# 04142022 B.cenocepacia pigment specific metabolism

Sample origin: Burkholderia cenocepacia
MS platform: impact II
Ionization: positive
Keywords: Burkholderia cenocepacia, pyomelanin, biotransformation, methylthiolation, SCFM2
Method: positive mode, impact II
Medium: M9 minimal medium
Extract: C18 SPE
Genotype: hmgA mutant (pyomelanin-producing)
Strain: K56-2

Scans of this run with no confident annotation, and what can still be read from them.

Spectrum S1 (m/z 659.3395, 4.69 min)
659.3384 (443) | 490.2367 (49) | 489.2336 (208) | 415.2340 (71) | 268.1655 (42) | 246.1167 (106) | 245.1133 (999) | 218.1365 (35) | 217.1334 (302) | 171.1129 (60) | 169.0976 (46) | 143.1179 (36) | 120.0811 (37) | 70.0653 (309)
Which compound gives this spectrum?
Likely CC(NC(=O)C(N)C(C)C)C(=O)N1CCCC1C(=O)NC(Cc1ccccc1)C(=O)N1CCCC1C(=O)NC(CCC(=O)O)C(=O)O or a close isomer (C32H46N6O9, [M+H]+). Likely class: Carboxylic acids and derivatives.
Peaks: 70.0653 = C4H8N+ | 169.0976 = C8H13N2O2+ | 171.1129 = C8H15N2O2+ | 217.1334 = C13H17N2O+ | 268.1655 = C13H22N3O3+ | 415.2340 = C22H31N4O4+ | 489.2336 = C24H33N4O7+ (C8H14N2O2 lost) | 659.3384 = C32H47N6O9+ precursor
Possible structures for C32H46N6O9 [M+H]+ (probability): CC(NC(=O)C(N)C(C)C)C(=O)N1CCCC1C(=O)NC(Cc1ccccc1)C(=O)N1CCCC1C(=O)NC(CCC(=O)O)C(=O)O: 0.79 | something else: 0.21

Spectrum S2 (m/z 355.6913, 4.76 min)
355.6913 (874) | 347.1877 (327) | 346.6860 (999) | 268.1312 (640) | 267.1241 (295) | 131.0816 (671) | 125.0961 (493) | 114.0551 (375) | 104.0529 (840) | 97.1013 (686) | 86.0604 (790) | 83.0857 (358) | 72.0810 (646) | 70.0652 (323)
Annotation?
Low-mass fragments fit 131.0816 C5H11N2O2+, 125.0961 C8H13O+, 114.0551 C5H8NO2+, 97.1013 C7H13+, 86.0604 C4H8NO+, 83.0857 C6H11+, 72.0810 C4H10N+, 70.0652 C4H8N+.

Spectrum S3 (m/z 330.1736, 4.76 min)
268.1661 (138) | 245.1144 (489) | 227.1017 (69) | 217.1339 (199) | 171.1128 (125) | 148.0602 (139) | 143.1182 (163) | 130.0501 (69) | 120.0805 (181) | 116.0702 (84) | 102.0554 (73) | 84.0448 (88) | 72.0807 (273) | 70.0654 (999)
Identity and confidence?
Low-mass fragments fit 171.1128 C8H15N2O2+, 148.0602 C5H10NO4+, 143.1182 C7H15N2O+, 130.0501 C5H8NO3+, 120.0805 C8H10N+, 116.0702 C5H10NO2+, 102.0554 C4H8NO2+, 84.0448 C4H6NO+, 72.0807 C4H10N+, 70.0654 C4H8N+.

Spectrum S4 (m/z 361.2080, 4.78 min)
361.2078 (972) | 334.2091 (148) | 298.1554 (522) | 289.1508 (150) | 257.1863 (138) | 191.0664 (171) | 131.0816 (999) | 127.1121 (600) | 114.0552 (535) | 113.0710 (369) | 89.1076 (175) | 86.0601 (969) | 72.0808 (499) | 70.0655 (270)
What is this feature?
Best ion formula, uncertain: C15H29N4O6+. This spectrum alone may not be enough to confirm it.
Peaks: 70.0655 = C4H8N+ | 72.0808 = C4H10N+ | 86.0601 = C4H8NO+ | 89.1076 = C4H13N2+ | 113.0710 = C5H9N2O+ | 114.0552 = C5H8NO2+ | 127.1121 = C8H15O+ | 131.0816 = C5H11N2O2+ | 191.0664 = C6H11N2O5+ (C9H18N2O lost) | 257.1863 = C13H25N2O3+ (C2H4N2O3 lost) | 289.1508 = C11H21N4O5+ (C4H8O lost) | 361.2078 = C15H29N4O6+ precursor
Possible structures for C15H28N4O6 [M+H]+ (probability): Ile-Gln-Thr, CCC(C)C(N)C(=O)NC(CCC(N)=O)C(=O)NC(C(=O)O)C(C)O: 0.17 | Leu-Gln-Thr, CC(C)CC(N)C(=O)NC(CCC(N)=O)C(=O)NC(C(=O)O)C(C)O: 0.05 | something else: 0.78

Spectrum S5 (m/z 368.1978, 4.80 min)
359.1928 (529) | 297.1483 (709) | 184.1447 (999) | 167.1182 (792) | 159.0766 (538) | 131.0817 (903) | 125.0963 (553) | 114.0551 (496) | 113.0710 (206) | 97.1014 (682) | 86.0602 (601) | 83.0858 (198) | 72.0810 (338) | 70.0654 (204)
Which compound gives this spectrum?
Low-mass fragments fit 167.1182 C9H15N2O+, 159.0766 C6H11N2O3+, 131.0817 C5H11N2O2+, 125.0963 C8H13O+, 114.0551 C5H8NO2+, 113.0710 C5H9N2O+, 97.1014 C7H13+, 86.0602 C4H8NO+, 83.0858 C6H11+, 72.0810 C4H10N+, 70.0654 C4H8N+.

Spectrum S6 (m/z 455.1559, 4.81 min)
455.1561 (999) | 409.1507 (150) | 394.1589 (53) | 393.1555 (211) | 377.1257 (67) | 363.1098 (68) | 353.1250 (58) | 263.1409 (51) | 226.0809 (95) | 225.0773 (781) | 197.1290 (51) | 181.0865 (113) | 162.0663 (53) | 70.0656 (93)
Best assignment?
Neutral losses: CH2O2 to 409.1507. Low-mass fragments fit 70.0656 C4H8N+.

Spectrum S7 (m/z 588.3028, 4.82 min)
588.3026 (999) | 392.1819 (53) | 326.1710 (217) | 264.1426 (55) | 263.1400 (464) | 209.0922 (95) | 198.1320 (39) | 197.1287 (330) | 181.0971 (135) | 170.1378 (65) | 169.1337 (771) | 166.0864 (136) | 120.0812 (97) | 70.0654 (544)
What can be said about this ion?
Likely CC(C)C(NC(=O)C1CCCN1)C(=O)NC(CCC(=O)O)C(=O)N1CCCC1C(=O)NC(Cc1ccccc1)C(=O)O or a close isomer (C29H41N5O8, [M+H]+). Likely class: Polypeptides.
Peaks: 70.0654 = C4H8N+ | 120.0812 = C8H10N+ | 166.0864 = C9H12NO2+ | 169.1337 = C9H17N2O+ | 181.0971 = C9H13N2O2+ | 197.1287 = C10H17N2O2+ | 209.0922 = C10H13N2O3+ | 326.1710 = C15H24N3O5+ | 392.1819 = C19H26N3O6+ (C10H16N2O2 lost) | 588.3026 = C29H42N5O8+ precursor
Possible structures for C29H41N5O8 [M+H]+ (probability): CC(C)C(NC(=O)C1CCCN1)C(=O)NC(CCC(=O)O)C(=O)N1CCCC1C(=O)NC(Cc1ccccc1)C(=O)O: 0.77 | something else: 0.23

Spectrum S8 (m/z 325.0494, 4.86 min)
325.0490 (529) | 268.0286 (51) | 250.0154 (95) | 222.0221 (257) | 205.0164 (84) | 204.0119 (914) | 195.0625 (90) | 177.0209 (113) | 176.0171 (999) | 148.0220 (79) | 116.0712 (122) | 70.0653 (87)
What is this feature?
Likely formula C13H12N2O6S ([M+H]+, ion C13H13N2O6S+). Likely class: Carboxylic acids and derivatives.
Peaks: 70.0653 = C4H8N+ | 148.0220 = C8H6NS+ (C5H7NO6 lost) | 176.0171 = C9H6NOS+ (C4H7NO5 lost) | 204.0119 = C10H6NO2S+ (C3H7NO4 lost) | 222.0221 = C10H8NO3S+ (C3H5NO3 lost) | 325.0490 = C13H13N2O6S+ precursor

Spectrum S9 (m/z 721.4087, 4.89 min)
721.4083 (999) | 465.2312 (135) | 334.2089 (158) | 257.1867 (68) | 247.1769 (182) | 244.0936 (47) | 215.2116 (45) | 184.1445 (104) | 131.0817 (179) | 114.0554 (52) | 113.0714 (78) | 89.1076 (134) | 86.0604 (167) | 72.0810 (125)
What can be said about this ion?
Best ion formula, uncertain: C30H57N8O12+.
Peaks: 72.0810 = C4H10N+ | 86.0604 = C4H8NO+ | 89.1076 = C4H13N2+ | 113.0714 = C5H9N2O+ | 114.0554 = C5H8NO2+ | 131.0817 = C5H11N2O2+ | 184.1445 = C9H18N3O+ | 215.2116 = C12H27N2O+ | 244.0936 = C10H10N7O+ | 247.1769 = C10H23N4O3+ | 334.2089 = C13H28N5O5+ | 721.4083 = C30H57N8O12+ precursor

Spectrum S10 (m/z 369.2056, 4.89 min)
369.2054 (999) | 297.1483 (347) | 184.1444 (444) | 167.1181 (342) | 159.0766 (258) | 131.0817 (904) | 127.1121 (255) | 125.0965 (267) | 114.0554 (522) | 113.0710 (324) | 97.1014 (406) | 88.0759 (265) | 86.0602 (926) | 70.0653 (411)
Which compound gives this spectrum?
Low-mass fragments fit 167.1181 C9H15N2O+, 159.0766 C6H11N2O3+, 131.0817 C5H11N2O2+, 127.1121 C8H15O+, 125.0965 C8H13O+, 114.0554 C5H8NO2+, 113.0710 C5H9N2O+, 97.1014 C7H13+, 88.0759 C4H10NO+, 86.0602 C4H8NO+, 70.0653 C4H8N+.

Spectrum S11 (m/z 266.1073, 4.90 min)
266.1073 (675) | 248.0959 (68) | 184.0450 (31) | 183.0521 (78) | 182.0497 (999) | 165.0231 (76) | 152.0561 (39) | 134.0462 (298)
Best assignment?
Likely CSc1nc(NCC=C(C)CO)c2[nH]cnc2n1 (C11H15N5OS, [M+H]+). Likely class: Imidazopyrimidines.
Peaks: 134.0462 = C5H4N5+ (C6H12OS lost) | 165.0231 = C6H5N4S+ from *c1nc(SC)nc2nc[nH]c12 | 182.0497 = C6H8N5S+ from *Nc1nc(SC)nc2nc[nH]c12 | 248.0959 = C11H14N5S+ (H2O lost) | 266.1073 = C11H16N5OS+ precursor
Possible structures for C11H15N5OS [M+H]+ (probability): CSc1nc(NCC=C(C)CO)c2[nH]cnc2n1: 0.73 | something else: 0.27

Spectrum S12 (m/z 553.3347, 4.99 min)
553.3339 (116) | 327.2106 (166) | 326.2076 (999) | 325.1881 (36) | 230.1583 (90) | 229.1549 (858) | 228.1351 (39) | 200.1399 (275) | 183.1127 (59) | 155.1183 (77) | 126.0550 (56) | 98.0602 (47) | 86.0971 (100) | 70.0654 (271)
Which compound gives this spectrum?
Tentatively CCC(C)C(NC(=O)C(N)CC(N)=O)C(=O)N1CCCC1C(=O)N1CCCC1C(=O)NC(CC(C)C)C(=O)O or a related isomer (C26H44N6O7, [M+H]+). Likely class: Polypeptides.
Peaks: 70.0654 = C4H8N+ | 86.0971 = C5H12N+ | 98.0602 = C5H8NO+ | 126.0550 = C6H8NO2+ | 155.1183 = C8H15N2O+ | 183.1127 = C9H15N2O2+ | 200.1399 = C9H18N3O2+ | 229.1549 = C11H21N2O3+ | 326.2076 = C16H28N3O4+ | 553.3339 = C26H45N6O7+ precursor
Possible structures for C26H44N6O7 [M+H]+ (probability): CCC(C)C(NC(=O)C(N)CC(N)=O)C(=O)N1CCCC1C(=O)N1CCCC1C(=O)NC(CC(C)C)C(=O)O: 0.30 | CCC(C)C(NC(=O)C1CCCN1C(=O)C1CCCN1C(=O)C(NC(=O)C(N)CC(N)=O)C(C)CC)C(=O)O (in silico): 0.10 | something else: 0.60

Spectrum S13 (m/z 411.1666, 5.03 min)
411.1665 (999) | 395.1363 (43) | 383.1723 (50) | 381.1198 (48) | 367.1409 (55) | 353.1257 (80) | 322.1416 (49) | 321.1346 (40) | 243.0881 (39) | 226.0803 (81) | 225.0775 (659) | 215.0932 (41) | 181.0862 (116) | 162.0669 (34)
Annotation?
Tentative formulas, best first: C16H28N4NaO5S+, score 0.08.

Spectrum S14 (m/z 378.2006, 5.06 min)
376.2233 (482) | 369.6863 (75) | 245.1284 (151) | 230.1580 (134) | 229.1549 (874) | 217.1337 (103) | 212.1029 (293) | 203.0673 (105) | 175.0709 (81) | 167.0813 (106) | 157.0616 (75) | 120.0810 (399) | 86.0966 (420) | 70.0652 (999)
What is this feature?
Low-mass fragments fit 167.0813 C8H11N2O2+, 120.0810 C8H10N+, 86.0966 C5H12N+, 70.0652 C4H8N+.

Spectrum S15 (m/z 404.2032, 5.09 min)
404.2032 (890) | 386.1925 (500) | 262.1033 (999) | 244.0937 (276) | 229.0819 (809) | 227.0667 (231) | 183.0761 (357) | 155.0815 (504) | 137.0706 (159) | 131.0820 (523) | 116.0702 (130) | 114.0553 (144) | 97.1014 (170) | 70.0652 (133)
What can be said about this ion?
Likely formula C17H29N3O8 ([M+H]+, ion C17H30N3O8+).
Peaks: 70.0652 = C4H8N+ | 97.1014 = C7H13+ | 114.0553 = C5H8NO2+ | 116.0702 = C5H10NO2+ | 131.0820 = C5H11N2O2+ | 137.0706 = C7H9N2O+ | 155.0815 = C7H11N2O2+ | 183.0761 = C8H11N2O3+ | 227.0667 = C9H11N2O5+ (C8H19NO3 lost) | 229.0819 = C9H13N2O5+ (C8H17NO3 lost) | 244.0937 = C11H16O6+• | 262.1033 = C9H16N3O6+ (C8H14O2 lost) | 386.1925 = C17H28N3O7+ (H2O lost) | 404.2032 = C17H30N3O8+ precursor

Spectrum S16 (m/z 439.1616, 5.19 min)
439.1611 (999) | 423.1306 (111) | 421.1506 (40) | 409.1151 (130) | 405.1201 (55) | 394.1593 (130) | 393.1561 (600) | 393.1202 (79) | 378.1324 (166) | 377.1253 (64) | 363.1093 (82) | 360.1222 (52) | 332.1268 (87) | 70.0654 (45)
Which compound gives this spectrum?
Neutral losses: CH2O2 to 393.1561, C2H6O to 393.1202. Low-mass fragments fit 70.0654 C4H8N+. Tentative formulas, best first: C25H24N2NaO4+, score 0.11.

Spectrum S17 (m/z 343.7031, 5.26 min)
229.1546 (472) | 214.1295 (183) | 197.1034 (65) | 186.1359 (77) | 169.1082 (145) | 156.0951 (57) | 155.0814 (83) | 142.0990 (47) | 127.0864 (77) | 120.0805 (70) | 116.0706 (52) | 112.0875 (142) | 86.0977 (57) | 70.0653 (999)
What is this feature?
Low-mass fragments fit 127.0864 C6H11N2O+, 120.0805 C8H10N+, 116.0706 C5H10NO2+, 70.0653 C4H8N+.

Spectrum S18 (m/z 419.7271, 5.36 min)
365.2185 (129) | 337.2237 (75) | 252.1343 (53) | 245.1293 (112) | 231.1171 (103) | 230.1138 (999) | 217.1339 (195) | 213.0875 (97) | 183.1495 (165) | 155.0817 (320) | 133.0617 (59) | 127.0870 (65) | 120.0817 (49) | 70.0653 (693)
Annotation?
Low-mass fragments fit 155.0817 C7H11N2O2+, 127.0870 C6H11N2O+, 70.0653 C4H8N+.

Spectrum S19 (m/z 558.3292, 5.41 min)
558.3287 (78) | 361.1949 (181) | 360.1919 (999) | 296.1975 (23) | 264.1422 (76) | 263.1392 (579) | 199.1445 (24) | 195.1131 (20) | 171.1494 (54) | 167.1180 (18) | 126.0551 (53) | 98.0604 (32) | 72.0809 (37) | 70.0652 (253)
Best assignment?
Likely CC(C)C(N)C(=O)NC(C(=O)N1CCCC1C(=O)N1CCCC1C(=O)NC(Cc1ccccc1)C(=O)O)C(C)C or a close isomer (C29H43N5O6, [M+H]+). Likely class: Polypeptides.
Peaks: 70.0652 = C4H8N+ | 126.0551 = C6H8NO2+ | 171.1494 = C9H19N2O+ | 263.1392 = C14H19N2O3+ | 360.1919 = C19H26N3O4+ (C10H18N2O2 lost) | 558.3287 = C29H44N5O6+ precursor
Possible structures for C29H43N5O6 [M+H]+ (probability): CC(C)C(N)C(=O)NC(C(=O)N1CCCC1C(=O)N1CCCC1C(=O)NC(Cc1ccccc1)C(=O)O)C(C)C: 0.79 | something else: 0.21

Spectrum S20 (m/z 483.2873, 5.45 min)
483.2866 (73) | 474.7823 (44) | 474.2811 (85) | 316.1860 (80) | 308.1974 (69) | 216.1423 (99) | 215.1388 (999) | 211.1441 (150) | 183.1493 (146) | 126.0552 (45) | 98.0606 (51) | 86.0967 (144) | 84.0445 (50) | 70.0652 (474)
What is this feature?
Low-mass fragments fit 86.0967 C5H12N+, 70.0652 C4H8N+. Tentative formulas, best first: C25H43N2O5S+, score 0.39.

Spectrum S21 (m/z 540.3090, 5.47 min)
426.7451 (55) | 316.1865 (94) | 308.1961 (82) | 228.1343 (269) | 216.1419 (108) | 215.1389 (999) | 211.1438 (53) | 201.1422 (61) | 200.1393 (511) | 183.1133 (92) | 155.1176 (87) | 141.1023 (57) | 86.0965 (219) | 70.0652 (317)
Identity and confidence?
Low-mass fragments fit 155.1176 C8H15N2O+, 141.1023 C7H13N2O+, 86.0965 C5H12N+, 70.0652 C4H8N+. Tentative formulas, best first: C27H46N3O6S+, score 0.11.

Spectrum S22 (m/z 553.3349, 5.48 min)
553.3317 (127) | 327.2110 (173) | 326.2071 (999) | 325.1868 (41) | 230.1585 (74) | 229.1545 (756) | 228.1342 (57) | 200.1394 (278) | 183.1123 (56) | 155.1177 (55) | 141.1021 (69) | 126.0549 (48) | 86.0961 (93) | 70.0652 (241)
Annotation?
Tentatively CCC(C)C(NC(=O)C(N)CC(N)=O)C(=O)N1CCCC1C(=O)N1CCCC1C(=O)NC(CC(C)C)C(=O)O or a related isomer (C26H44N6O7, [M+H]+). Likely class: Polypeptides.
Peaks: 70.0652 = C4H8N+ | 86.0961 = C5H12N+ | 126.0549 = C6H8NO2+ | 141.1021 = C7H13N2O+ | 155.1177 = C8H15N2O+ | 183.1123 = C9H15N2O2+ | 200.1394 = C9H18N3O2+ | 228.1342 = C10H18N3O3+ | 229.1545 = C11H21N2O3+ | 325.1868 = C15H25N4O4+ | 326.2071 = C16H28N3O4+ | 553.3317 = C26H45N6O7+ precursor
Possible structures for C26H44N6O7 [M+H]+ (probability): CCC(C)C(NC(=O)C(N)CC(N)=O)C(=O)N1CCCC1C(=O)N1CCCC1C(=O)NC(CC(C)C)C(=O)O: 0.30 | CCC(C)C(NC(=O)C1CCCN1C(=O)C1CCCN1C(=O)C(NC(=O)C(N)CC(N)=O)C(C)CC)C(=O)O (in silico): 0.10 | something else: 0.60

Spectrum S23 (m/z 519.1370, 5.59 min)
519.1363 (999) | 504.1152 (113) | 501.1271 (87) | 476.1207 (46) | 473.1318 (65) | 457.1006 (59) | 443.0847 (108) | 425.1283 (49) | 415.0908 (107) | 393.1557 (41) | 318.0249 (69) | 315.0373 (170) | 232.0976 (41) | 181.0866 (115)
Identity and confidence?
Neutral losses: H2O to 501.1271, CH2O2 to 473.1318.

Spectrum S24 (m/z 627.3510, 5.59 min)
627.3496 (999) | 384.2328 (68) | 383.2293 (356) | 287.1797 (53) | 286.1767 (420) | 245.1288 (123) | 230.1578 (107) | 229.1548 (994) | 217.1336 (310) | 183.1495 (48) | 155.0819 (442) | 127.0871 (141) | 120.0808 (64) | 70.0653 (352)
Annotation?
Likely Isoleucine, L-prolyl-phenylalanyl-prolylglycyl-prolyl-, CCC(C)C(NC(=O)C1CCCN1C(=O)CNC(=O)C1CCCN1C(=O)C(Cc1ccccc1)NC(=O)C1CCCN1)C(=O)O or a close isomer (C32H46N6O7, [M+H]+). Likely class: Polypeptides.
Peaks: 70.0653 = C4H8N+ | 120.0808 = C8H10N+ | 127.0871 = C6H11N2O+ | 155.0819 = C7H11N2O2+ | 183.1495 = C10H19N2O+ | 217.1336 = C13H17N2O+ | 229.1548 = C11H21N2O3+ | 245.1288 = C14H17N2O2+ | 383.2293 = C18H31N4O5+ | 627.3496 = C32H47N6O7+ precursor
Possible structures for C32H46N6O7 [M+H]+ (probability): Isoleucine, L-prolyl-phenylalanyl-prolylglycyl-prolyl-, CCC(C)C(NC(=O)C1CCCN1C(=O)CNC(=O)C1CCCN1C(=O)C(Cc1ccccc1)NC(=O)C1CCCN1)C(=O)O: 0.71 | CC(C)CC(NC(=O)C1CCCN1C(=O)CNC(=O)C1CCCN1C(=O)C(Cc1ccccc1)NC(=O)C1CCCN1)C(=O)O (in silico): 0.03 | something else: 0.26

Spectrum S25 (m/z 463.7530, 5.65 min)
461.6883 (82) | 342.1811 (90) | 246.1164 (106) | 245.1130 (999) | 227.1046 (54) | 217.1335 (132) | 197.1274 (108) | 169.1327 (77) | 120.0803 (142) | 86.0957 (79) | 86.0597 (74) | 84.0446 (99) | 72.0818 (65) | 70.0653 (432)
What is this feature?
Low-mass fragments fit 120.0803 C8H10N+, 86.0957 C5H12N+, 86.0597 C4H8NO+, 84.0446 C4H6NO+, 70.0653 C4H8N+.

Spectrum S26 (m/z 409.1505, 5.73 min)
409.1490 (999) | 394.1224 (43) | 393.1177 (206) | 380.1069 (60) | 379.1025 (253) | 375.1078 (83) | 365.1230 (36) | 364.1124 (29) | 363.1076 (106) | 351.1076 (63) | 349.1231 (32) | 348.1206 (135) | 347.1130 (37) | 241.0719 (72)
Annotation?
Tentative formulas, best first: C21H21N4O5+, score 0.14.

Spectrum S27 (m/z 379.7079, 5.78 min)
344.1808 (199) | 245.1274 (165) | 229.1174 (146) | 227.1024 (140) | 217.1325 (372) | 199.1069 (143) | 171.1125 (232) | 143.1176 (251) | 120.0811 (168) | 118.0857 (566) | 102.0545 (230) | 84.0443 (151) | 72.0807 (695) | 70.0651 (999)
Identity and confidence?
Low-mass fragments fit 171.1125 C8H15N2O2+, 143.1176 C7H15N2O+, 120.0811 C8H10N+, 118.0857 C5H12NO2+, 102.0545 C4H8NO2+, 84.0443 C4H6NO+, 72.0807 C4H10N+, 70.0651 C4H8N+.

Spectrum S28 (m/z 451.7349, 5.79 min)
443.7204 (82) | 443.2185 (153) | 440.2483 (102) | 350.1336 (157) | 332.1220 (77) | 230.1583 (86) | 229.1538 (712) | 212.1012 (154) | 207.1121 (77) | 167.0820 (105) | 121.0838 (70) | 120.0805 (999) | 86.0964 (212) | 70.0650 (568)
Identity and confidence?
Low-mass fragments fit 120.0805 C8H10N+, 86.0964 C5H12N+, 70.0650 C4H8N+.

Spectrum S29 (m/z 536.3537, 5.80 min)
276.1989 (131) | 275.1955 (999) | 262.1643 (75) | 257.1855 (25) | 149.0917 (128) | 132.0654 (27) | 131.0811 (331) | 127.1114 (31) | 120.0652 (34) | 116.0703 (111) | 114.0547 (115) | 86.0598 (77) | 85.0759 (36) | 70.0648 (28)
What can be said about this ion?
Low-mass fragments fit 149.0917 C5H13N2O3+, 131.0811 C5H11N2O2+, 116.0703 C5H10NO2+, 114.0547 C5H8NO2+, 86.0598 C4H8NO+.
